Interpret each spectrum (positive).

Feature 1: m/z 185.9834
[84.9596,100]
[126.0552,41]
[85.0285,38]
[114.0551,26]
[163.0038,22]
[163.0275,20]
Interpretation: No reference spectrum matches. No confident formula. Retention time: 1.3 min.

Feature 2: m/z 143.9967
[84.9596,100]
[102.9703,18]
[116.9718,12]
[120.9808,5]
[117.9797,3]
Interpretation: Likely inorganic or metal-containing ion. Retention time: 1.2 min.

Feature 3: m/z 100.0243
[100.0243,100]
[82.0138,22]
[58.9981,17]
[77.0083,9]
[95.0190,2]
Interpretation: Likely magnesium adduct ion: MgC2H6NO2+. Retention time: 1.3 min.

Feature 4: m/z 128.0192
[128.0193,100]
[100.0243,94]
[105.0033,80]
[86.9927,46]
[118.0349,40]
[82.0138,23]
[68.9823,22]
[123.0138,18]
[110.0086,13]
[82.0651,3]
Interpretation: Likely magnesium adduct ion: MgC3H6NO3+. Retention time: 1.3 min.

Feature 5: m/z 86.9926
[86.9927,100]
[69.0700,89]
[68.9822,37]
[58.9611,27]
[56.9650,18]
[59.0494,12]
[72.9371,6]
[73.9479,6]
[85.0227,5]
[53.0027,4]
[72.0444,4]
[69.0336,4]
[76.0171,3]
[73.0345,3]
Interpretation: Likely inorganic or metal-containing ion. A better scan would help confirm this. Retention time: 1.3 min.

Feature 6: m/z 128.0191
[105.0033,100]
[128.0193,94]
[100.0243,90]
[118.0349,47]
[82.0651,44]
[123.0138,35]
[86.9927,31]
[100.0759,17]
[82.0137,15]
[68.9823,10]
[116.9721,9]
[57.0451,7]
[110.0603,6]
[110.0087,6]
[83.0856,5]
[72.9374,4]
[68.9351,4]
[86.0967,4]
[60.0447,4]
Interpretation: Likely magnesium adduct ion: MgC3H6NO3+. Retention time: 1.1 min.

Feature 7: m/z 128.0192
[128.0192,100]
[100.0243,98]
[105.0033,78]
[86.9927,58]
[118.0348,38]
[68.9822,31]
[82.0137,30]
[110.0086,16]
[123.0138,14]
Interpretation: Likely magnesium adduct ion: MgC3H6NO3+. Retention time: 1.2 min.

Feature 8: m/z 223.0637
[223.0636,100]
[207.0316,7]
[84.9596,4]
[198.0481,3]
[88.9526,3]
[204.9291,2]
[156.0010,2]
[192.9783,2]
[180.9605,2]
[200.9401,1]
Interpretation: Likely siloxane background ion. A better scan would help confirm this. Retention time: 1.3 min.

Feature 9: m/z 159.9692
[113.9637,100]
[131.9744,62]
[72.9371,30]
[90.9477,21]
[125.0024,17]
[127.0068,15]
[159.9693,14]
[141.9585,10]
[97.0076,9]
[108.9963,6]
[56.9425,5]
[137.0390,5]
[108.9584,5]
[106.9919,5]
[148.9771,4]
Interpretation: Likely inorganic or metal-containing ion. Retention time: 1.2 min.

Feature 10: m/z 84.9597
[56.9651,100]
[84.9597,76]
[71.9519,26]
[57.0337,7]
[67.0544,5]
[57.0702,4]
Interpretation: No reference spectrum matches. No confident formula. Losses from the precursor: CO to 56.9651. Retention time: 1.1 min.

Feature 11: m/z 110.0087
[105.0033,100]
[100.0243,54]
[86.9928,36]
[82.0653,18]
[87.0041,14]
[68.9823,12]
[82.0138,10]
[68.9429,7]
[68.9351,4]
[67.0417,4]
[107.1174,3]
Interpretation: Likely magnesium adduct ion: MgC3H4NO2+. Retention time: 1.1 min.

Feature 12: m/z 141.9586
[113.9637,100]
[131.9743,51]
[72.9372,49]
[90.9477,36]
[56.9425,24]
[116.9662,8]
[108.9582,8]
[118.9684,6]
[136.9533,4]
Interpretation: Likely inorganic or metal-containing ion. Retention time: 1.1 min.

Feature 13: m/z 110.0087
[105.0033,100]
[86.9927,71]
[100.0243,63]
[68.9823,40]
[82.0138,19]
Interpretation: Likely magnesium adduct ion: MgC3H4NO2+. Retention time: 1.2 min.

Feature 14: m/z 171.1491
[171.1493,100] [C9H19N2O+ precursor]
[89.0710,49] [C3H9N2O+ (C6H10 lost)]
[72.0445,21] [C3H6NO+ (C6H13N lost)]
[148.0185,17]
[130.0079,8]
[97.0077,6]
[83.0856,4] [C6H11+ (C3H8N2O lost)]
[120.0235,3]
Interpretation: Likely formula C9H18N2O ([M+H]+, ion C9H19N2O+). Retention time: 1.2 min.
Ranked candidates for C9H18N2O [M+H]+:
  3-Cyclohexyl-1,1-dimethylurea, CN(C)C(=O)NC1CCCCC1 42%
  something else 58%

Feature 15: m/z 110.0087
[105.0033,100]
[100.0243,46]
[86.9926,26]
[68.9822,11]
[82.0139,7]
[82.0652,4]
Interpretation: Likely magnesium adduct ion: MgC3H4NO2+. Retention time: 1.4 min.

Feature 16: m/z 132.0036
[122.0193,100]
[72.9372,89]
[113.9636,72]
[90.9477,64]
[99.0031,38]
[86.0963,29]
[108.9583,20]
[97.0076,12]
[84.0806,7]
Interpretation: Likely inorganic or metal-containing ion. A better scan would help confirm this. Retention time: 1.4 min.

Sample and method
Organism: Homo sapiens
Method: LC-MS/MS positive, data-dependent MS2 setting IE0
Material: breast milk
Study: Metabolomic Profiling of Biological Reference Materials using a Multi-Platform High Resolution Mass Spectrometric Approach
